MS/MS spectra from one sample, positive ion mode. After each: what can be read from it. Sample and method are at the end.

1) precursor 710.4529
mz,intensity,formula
89.0575,11,
103.0739,8,C5H11O2+ from *CCOCCOC
133.0857,10,C6H13O3+
147.1022,13,C7H15O3+ from *CCOCCOCCOC
175.0949,3,C8H15O4+
177.1102,6,C8H17O4+
191.1225,5,
219.1191,3,
294.1150,4,C11H20NO8+
337.1038,3,
353.1022,8,
505.1617,3,
517.3243,3,C23H49O12+
554.2587,4,C20H44NO16+
693.4274,21,C31H65O16+ (NH3 lost)
694.4263,11,
695.4327,4,
710.4554,100,C31H68NO16+ (precursor)
Result: Likely COCCOCCOCCOCCOCCOCCOCCOCCOCCOCCOCCOCCOCCOCCOCCO (C31H64O16, [M+NH4]+). RT = 3.1 min.
Structure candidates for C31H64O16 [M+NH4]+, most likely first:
0.71 COCCOCCOCCOCCOCCOCCOCCOCCOCCOCCOCCOCCOCCOCCOCCO
0.29 something else

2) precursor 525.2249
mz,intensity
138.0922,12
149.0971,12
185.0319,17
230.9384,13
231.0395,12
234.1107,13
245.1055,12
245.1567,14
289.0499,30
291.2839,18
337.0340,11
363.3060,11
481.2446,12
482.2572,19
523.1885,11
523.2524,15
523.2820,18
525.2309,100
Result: Tentative composition C24H38NaO11+. This scan alone may not settle the call. RT = 3.2 min

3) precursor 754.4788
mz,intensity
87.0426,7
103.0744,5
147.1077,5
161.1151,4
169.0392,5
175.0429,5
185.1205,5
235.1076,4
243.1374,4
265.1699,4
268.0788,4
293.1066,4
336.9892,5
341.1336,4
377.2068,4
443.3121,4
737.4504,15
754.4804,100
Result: Tentative composition C33H72NO17+. This scan alone may not settle the call. RT = 3.2 min

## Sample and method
Organism or sample type: Citrus sinensis
Acquired on: maXis 4G
Material: leaf
Extract: ethanol (100%)
Study: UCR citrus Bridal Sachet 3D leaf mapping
